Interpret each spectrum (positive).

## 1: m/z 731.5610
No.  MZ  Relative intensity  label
1  184.073  23  C5H15NO4P+
2  337.271  3
3  338.282  4
4  339.281  4
5  392.293  3
6  394.297  3
7  589.534  2
8  589.550  4
9  589.574  3
10  590.552  100  C38H72NO3+
-> Tentatively the lipid PE-Cer 38:2;O3 (C40H79N2O7P, [M+H]+). (p = 0.58). It comes off at 7.4 min.

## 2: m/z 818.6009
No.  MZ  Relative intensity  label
1  184.073  15  C5H15NO4P+
2  550.331  1
3  629.546  1
4  633.578  2
5  635.538  1
6  759.526  5
7  760.579  22  C46H81O6P+•
8  815.982  1
9  818.602  100  precursor
-> Likely the lipid PC O-40:7 (C48H84NO7P, [M+H]+). (p = 0.83). It comes off at 7.1 min.

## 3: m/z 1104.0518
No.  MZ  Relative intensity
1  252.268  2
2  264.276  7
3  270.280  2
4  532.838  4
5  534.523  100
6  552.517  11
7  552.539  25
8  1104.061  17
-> Ion formula probably C70H139N2O6+. Some main peaks are unassigned, so the spectrum may be mixed. It comes off at 7.3 min.

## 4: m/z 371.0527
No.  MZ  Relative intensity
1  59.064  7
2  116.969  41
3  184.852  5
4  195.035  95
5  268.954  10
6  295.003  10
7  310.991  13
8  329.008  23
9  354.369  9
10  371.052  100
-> Reads as metal adduct ion. (p = 0.78). It comes off at 7.6 min.

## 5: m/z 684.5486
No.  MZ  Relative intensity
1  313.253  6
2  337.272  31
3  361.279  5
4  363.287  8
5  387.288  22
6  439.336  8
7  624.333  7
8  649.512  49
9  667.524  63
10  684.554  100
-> Ion formula probably C43H74NO5+. This scan alone may not settle the call. It comes off at 7.4 min.

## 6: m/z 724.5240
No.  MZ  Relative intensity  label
1  203.179  3  C15H23+
2  266.283  4  C18H36N+
3  269.225  3
4  279.268  3  C19H35O+
5  361.273  70  C23H37O3+
6  364.261  40
7  484.280  7  C25H43NO6P+
8  583.506  25  C39H67O3+
9  706.513  3  C41H73NO6P+ (H2O lost)
10  724.524  100  precursor
-> Tentatively the lipid PE O-36:5 (C41H74NO7P, [M+H]+). (p = 0.59). It comes off at 6.7 min.

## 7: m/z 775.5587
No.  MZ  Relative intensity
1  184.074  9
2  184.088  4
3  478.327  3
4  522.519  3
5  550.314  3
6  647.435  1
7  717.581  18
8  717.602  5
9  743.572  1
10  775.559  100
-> Ion formula probably C41H80N2O9P+. It comes off at 6.2 min.

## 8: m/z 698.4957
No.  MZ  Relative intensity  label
1  119.086  25  C9H11+
2  413.324  4
3  547.396  6  C33H55O6+
4  561.377  3
5  681.469  100  C42H65O7+ (NH3 lost)
6  698.496  34  precursor
-> Ion formula probably C42H68NO7+. (p = 0.58). It comes off at 6.2 min.
Candidates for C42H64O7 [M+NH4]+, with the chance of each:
  CCCCCCCCCCCCCCCCCC(=O)OCC(O)C1OC(c2ccc(C)c(C)c2)OC2COC(c3ccc(C)c(C)c3)OC21 0.14
  other 0.86

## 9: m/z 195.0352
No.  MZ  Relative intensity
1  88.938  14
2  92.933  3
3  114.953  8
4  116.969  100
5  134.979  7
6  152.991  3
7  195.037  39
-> Reads as inorganic or metal-containing ion. (p = 0.80). It comes off at 7.5 min.

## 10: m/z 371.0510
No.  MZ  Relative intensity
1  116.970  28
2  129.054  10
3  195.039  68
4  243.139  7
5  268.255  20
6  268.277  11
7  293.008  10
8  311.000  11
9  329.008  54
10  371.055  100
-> Reads as metal adduct ion. This scan alone may not settle the call. (p = 0.67). It comes off at 7.1 min.

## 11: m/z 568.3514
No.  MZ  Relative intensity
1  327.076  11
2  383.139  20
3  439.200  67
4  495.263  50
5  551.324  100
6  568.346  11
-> Composition C34H51NO4P+; not identified further. This ion alone may not settle the call. It comes off at 5.8 min.

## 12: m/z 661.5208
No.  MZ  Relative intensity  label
1  264.269  10  C18H34N+
2  280.262  4
3  502.494  34
4  520.507  100  C34H66NO2+
5  600.467  5
6  643.512  16
7  661.525  68  precursor
-> Likely the lipid PE-Cer 34:1;O2 (C36H73N2O6P, [M+H]+). (p = 0.73). It comes off at 6.0 min.

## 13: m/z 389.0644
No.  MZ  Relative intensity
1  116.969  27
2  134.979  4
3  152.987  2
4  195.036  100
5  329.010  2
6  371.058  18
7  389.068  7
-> Possibly a dimer of the ion at 195.036. Precursor loses H2O to 371.058. Ranked ion formulas (unconfirmed): C18H12F3N4OS+ 0.60. The first would be C18H11F3N4OS as [M+H]+. It comes off at 7.2 min.

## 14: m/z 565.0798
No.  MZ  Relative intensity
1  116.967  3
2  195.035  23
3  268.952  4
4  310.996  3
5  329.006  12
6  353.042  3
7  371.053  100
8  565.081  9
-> Ranked ion formulas (unconfirmed): C27H22N2O8PS+ 0.10. It comes off at 7.6 min.

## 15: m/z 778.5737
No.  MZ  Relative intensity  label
1  361.271  6
2  387.287  25  C25H39O3+
3  389.304  4  C25H41O3+
4  390.270  2
5  392.293  9
6  418.310  4
7  510.299  2  C27H45NO6P+
8  579.532  2  C37H71O4+
9  637.550  37
10  778.570  100  precursor
-> Tentatively the lipid PE O-40:6 (C45H80NO7P, [M+H]+). (p = 0.54). It comes off at 7.3 min.

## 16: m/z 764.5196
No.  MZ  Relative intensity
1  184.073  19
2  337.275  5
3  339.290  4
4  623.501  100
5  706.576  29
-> Composition C43H75NO8P+; not identified further. It comes off at 6.1 min.

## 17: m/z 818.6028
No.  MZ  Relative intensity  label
1  184.074  23  C5H15NO4P+
2  760.580  100  C46H81O6P+•
3  818.605  60  precursor
-> Tentatively the lipid PC O-40:7 (C48H84NO7P, [M+H]+). (p = 0.70). It comes off at 6.7 min.

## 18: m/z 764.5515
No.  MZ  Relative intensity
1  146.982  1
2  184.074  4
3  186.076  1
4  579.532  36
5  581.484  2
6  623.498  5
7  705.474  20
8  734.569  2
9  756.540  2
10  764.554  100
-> Likely the lipid PC O-34:3 (C42H80NO7P, [M+Na]+). This ion alone may not settle the call. (p = 0.88). It comes off at 6.7 min.

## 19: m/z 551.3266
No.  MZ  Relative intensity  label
1  327.078  34  C18H16O4P+
2  379.403  3
3  379.431  2
4  383.140  46  C22H24O4P+
5  431.017  3
6  439.205  98  C26H32O4P+
7  439.239  5  C27H36O3P+
8  495.267  66  C30H40O4P+ (C4H8 lost)
9  551.328  100  precursor
-> Tentatively bis(2,4-ditert-butylphenyl) phenyl phosphate, CC(C)(C)c1ccc(OP(=O)(Oc2ccccc2)Oc2ccc(C(C)(C)C)cc2C(C)(C)C)c(C(C)(C)C)c1 (C34H47O4P, [M+H]+). Likely class: Organic phosphoric acids and derivatives. (p = 0.55). It comes off at 5.8 min.
Candidates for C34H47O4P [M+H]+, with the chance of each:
  bis(2,4-ditert-butylphenyl) phenyl phosphate, CC(C)(C)c1ccc(OP(=O)(Oc2ccccc2)Oc2ccc(C(C)(C)C)cc2C(C)(C)C)c(C(C)(C)C)c1 0.55
  other 0.45

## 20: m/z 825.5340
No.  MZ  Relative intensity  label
1  184.074  6  C5H15NO4P+
2  478.329  14  C24H49NO6P+
3  550.326  12
4  623.495  3
5  697.421  4
6  767.558  3
7  767.596  3
8  785.450  3
9  806.558  7
10  825.542  100  precursor
-> Tentatively the lipid PS 38:6 (C44H74NO10P, [M+NH4]+). This scan alone may not settle the call. (p = 0.67). It comes off at 6.2 min.

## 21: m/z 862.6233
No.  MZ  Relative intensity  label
1  264.269  28  C18H34N+
2  282.280  3
3  490.496  3
4  502.496  15  C34H64NO+
5  520.507  95  C34H66NO2+
6  538.517  18  C34H68NO3+
7  682.557  5  C40H76NO7+
8  802.544  2
9  844.610  100  C46H86NO12+ (H2O lost)
10  862.620  77  precursor
-> Tentatively the lipid Hex2Cer 34:1;O2 (C46H87NO13, [M+H]+). (p = 0.67). It comes off at 6.0 min.

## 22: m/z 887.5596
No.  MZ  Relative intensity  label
1  341.305  8  C21H41O3+
2  627.528  100
3  805.546  13
4  887.558  32  precursor
-> Tentatively the lipid PI 38:4 (C47H83O13P, [M+H]+). (p = 0.60). It comes off at 6.0 min.

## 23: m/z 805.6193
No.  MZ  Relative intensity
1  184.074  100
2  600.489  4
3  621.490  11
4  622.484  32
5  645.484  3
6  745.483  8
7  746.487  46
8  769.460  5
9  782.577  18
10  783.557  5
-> Ion formula probably C45H87N2NaO6P+. This ion alone may not settle the call. (p = 0.50). It comes off at 6.2 min.

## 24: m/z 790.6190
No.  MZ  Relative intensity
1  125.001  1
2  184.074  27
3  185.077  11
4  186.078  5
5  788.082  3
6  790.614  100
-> Likely the lipid PC 36:1 (C44H86NO8P, [M+H]+). What was isolated is the M+2 isotope of that ion. (p = 0.82). It comes off at 7.3 min.

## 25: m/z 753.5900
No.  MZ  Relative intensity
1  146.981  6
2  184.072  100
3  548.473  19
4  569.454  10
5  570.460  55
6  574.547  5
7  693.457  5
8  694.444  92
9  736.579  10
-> C43H82N2O6P+; most likely C43H81N2O6P as [M+H]+. No structure assigned. It comes off at 5.7 min.

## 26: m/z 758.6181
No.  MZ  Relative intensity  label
1  86.098  4
2  125.000  9  C2H6O4P+
3  184.074  100  C5H15NO4P+
4  184.850  2
5  184.964  7
6  185.169  3
7  496.337  6
8  502.327  2
9  575.498  3
10  756.136  16
-> C42H85N3O6P+; most likely C42H81N2O6P as [M+NH4]+. No structure assigned. (p = 0.81). It comes off at 6.5 min.

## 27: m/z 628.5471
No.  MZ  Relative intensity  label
1  281.247  3
2  313.274  18  C19H37O3+
3  355.283  15  C21H39O4+
4  593.510  100  C37H69O5+ (H2O + NH3 lost)
5  611.524  8  C37H71O6+ (NH3 lost)
6  628.546  23  precursor
-> Ion formula probably C37H74NO6+. It comes off at 6.6 min.

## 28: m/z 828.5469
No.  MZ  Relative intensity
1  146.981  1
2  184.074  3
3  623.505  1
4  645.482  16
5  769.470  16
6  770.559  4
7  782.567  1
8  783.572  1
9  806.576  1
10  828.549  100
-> C46H80NNaO8P+; most likely C46H80NO8P as [M+Na]+. No structure assigned. It comes off at 6.0 min.

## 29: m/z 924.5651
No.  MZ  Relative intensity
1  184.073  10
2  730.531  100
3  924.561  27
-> Ion formula probably C51H84NNaO10P+. This ion alone may not settle the call. (p = 0.58). It comes off at 5.7 min.

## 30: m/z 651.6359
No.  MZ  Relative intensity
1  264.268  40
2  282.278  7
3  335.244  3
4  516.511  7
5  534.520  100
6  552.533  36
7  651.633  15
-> Composition C41H83N2O3+; not identified further. It comes off at 7.2 min.

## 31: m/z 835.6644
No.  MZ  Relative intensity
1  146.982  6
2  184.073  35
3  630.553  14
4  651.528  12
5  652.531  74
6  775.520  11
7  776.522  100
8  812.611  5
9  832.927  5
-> Ion formula probably C49H92N2O6P+. It comes off at 7.1 min.

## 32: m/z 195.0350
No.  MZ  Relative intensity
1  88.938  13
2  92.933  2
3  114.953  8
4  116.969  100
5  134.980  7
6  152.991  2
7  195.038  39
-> Reads as inorganic or metal-containing ion. (p = 0.80). It comes off at 7.1 min.

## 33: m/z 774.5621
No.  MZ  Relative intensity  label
1  184.073  18  C5H15NO4P+
2  185.076  4
3  292.300  3
4  385.273  100
5  390.276  48
6  508.282  7
7  633.521  32  C36H74O6P+
8  756.530  4
9  760.578  4
10  772.076  2
-> Tentatively the lipid PS O-36:2 (C42H80NO9P, [M+H]+). (p = 0.65). It comes off at 6.7 min.

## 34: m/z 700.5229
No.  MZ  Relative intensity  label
1  266.284  3
2  279.267  4  C19H35O+
3  337.273  81  C21H37O3+
4  364.260  36  C18H39NO4P+
5  460.281  5  C23H43NO6P+
6  559.506  24  C37H67O3+
7  682.514  2
8  700.524  100  precursor
-> Tentatively the lipid PE O-34:3 (C39H74NO7P, [M+H]+). (p = 0.58). It comes off at 6.8 min.

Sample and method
Source: Homo sapiens
Run details: clinical group: bipolar disorder (type I); material: fasted plasma; method: positive mode QTOF
Title: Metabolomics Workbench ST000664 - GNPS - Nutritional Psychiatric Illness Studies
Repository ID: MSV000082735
